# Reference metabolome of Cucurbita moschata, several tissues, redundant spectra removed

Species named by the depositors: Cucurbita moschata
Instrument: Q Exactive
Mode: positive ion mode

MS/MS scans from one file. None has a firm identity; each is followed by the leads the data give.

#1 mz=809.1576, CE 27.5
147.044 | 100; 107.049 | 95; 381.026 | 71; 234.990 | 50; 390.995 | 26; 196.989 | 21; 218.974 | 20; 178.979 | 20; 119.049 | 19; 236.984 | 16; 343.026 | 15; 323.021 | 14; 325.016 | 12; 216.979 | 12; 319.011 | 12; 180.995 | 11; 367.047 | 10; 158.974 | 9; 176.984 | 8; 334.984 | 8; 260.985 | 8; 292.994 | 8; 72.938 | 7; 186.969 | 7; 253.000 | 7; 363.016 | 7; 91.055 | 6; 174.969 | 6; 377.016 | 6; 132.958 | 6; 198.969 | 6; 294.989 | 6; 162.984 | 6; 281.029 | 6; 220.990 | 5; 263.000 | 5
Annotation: By mass alone: 107.049 C7H7O+, 91.055 C7H7+.

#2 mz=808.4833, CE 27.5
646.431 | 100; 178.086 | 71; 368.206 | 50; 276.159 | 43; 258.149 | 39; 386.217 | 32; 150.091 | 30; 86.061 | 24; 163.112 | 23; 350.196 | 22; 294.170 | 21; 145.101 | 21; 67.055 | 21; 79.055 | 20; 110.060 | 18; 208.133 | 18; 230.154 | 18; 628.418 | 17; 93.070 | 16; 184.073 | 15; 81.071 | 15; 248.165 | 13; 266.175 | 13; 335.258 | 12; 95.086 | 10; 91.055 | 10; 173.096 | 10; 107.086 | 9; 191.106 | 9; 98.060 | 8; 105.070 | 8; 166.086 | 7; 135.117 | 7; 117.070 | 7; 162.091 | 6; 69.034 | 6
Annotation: By mass alone: 173.096 C12H13O+, 135.117 C10H15+, 117.070 C9H9+, 110.060 C6H8NO+, 107.086 C8H11+, 105.070 C8H9+, 98.060 C5H8NO+, 95.086 C7H11+, 93.070 C7H9+, 91.055 C7H7+, 86.061 C4H8NO+, 81.071 C6H9+, 79.055 C6H7+, 69.034 C4H5O+.

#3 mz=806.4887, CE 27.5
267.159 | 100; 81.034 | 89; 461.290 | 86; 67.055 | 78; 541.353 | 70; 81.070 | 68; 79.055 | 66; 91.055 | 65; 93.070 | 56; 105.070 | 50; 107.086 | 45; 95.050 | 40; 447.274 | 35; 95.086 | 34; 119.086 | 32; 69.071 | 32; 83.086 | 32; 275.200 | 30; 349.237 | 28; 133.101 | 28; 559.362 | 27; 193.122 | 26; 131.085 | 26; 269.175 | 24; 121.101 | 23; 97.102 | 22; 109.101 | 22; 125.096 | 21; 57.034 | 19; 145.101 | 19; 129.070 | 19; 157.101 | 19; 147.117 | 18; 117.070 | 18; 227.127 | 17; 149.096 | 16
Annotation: By mass alone: 147.117 C11H15+, 133.101 C10H13+, 131.085 C10H11+, 129.070 C10H9+, 125.096 C8H13O+, 121.101 C9H13+, 119.086 C9H11+, 117.070 C9H9+, 109.101 C8H13+, 107.086 C8H11+, 105.070 C8H9+, 97.102 C7H13+, 95.086 C7H11+, 95.050 C6H7O+, 93.070 C7H9+, 91.055 C7H7+, 83.086 C6H11+, 81.070 C6H9+, 81.034 C5H5O+, 79.055 C6H7+.

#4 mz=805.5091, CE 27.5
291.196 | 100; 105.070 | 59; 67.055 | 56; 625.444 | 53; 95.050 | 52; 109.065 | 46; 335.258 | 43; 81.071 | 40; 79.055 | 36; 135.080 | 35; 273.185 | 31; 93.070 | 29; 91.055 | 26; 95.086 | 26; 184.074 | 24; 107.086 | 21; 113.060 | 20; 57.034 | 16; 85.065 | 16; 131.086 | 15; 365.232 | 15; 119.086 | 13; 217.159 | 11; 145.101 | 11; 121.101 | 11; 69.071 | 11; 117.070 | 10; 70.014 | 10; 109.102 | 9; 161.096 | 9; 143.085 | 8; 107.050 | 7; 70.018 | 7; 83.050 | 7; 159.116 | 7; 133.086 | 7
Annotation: Best ion formula, uncertain: C45H73O12+.
Annotated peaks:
  365.232 C21H33O5+
  291.196 C18H27O3+
  273.185 C18H25O2+
  217.159 C15H21O+
  184.074 C9H12O4+•
  161.096 C11H13O+
  159.116 C12H15+
  145.101 C11H13+
  143.085 C11H11+
  135.080 C9H11O+
  131.086 C10H11+
  121.101 C9H13+
  119.086 C9H11+
  117.070 C9H9+
  113.060 C6H9O2+
  109.102 C8H13+
  109.065 C7H9O+
  107.086 C8H11+
  107.050 C7H7O+
  105.070 C8H9+
  95.086 C7H11+
  95.050 C6H7O+
  93.070 C7H9+
  91.055 C7H7+
  85.065 C5H9O+
  83.050 C5H7O+
  81.071 C6H9+
  79.055 C6H7+
  69.071 C5H9+
  67.055 C5H7+
  57.034 C3H5O+

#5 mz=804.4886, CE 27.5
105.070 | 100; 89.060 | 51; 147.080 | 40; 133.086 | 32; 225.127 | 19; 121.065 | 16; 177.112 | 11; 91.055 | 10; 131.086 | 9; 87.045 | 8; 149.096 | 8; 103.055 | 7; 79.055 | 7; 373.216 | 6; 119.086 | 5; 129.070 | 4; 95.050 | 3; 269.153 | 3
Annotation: Likely formula C44H66O12 ([M+NH4]+, ion C44H70NO12+).
Annotated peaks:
  225.127 C16H17O+
  149.096 C10H13O+
  147.080 C10H11O+
  131.086 C10H11+
  129.070 C10H9+
  121.065 C8H9O+
  119.086 C9H11+
  105.070 C8H9+
  103.055 C8H7+
  91.055 C7H7+
  87.045 C4H7O2+
  79.055 C6H7+

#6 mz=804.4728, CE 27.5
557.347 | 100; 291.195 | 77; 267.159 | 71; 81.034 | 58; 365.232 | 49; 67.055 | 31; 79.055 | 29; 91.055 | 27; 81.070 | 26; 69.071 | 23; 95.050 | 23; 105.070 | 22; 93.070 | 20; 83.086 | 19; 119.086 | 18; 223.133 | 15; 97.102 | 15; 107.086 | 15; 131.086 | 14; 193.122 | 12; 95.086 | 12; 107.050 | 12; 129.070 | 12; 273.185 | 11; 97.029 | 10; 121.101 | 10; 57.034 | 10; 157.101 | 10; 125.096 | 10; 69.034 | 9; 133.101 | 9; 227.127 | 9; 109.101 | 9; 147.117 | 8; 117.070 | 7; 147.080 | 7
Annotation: By mass alone: 157.101 C12H13+, 133.101 C10H13+, 131.086 C10H11+, 129.070 C10H9+, 125.096 C8H13O+, 121.101 C9H13+, 119.086 C9H11+, 117.070 C9H9+, 109.101 C8H13+, 107.086 C8H11+, 107.050 C7H7O+, 105.070 C8H9+, 97.102 C7H13+, 97.029 C5H5O2+, 95.086 C7H11+, 95.050 C6H7O+, 93.070 C7H9+, 91.055 C7H7+, 83.086 C6H11+, 81.070 C6H9+, 81.034 C5H5O+, 79.055 C6H7+.

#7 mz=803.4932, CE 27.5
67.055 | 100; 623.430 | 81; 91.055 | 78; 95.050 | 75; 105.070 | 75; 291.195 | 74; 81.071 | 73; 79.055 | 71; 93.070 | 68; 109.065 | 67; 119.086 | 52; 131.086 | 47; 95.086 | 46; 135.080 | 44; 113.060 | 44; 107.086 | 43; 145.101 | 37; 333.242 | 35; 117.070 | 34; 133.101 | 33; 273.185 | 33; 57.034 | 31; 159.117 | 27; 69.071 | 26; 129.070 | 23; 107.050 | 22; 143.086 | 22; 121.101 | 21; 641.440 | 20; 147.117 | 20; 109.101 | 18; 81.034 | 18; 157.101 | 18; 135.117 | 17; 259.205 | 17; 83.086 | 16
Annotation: By mass alone: 159.117 C12H15+, 147.117 C11H15+, 145.101 C11H13+, 143.086 C11H11+, 135.080 C9H11O+, 133.101 C10H13+, 131.086 C10H11+, 129.070 C10H9+, 121.101 C9H13+, 119.086 C9H11+, 117.070 C9H9+, 113.060 C6H9O2+, 109.101 C8H13+, 109.065 C7H9O+, 107.086 C8H11+, 107.050 C7H7O+, 105.070 C8H9+, 95.086 C7H11+, 95.050 C6H7O+, 93.070 C7H9+, 91.055 C7H7+, 83.086 C6H11+, 81.071 C6H9+, 81.034 C5H5O+, 79.055 C6H7+.

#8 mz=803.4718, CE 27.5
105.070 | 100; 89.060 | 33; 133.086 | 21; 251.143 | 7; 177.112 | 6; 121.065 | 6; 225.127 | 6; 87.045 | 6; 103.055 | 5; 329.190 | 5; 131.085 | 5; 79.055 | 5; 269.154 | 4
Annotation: By mass alone: 133.086 C6H13O3+, 121.065 C8H9O+, 105.070 C8H9+, 103.055 C8H7+, 89.060 C4H9O2+, 87.045 C4H7O2+.
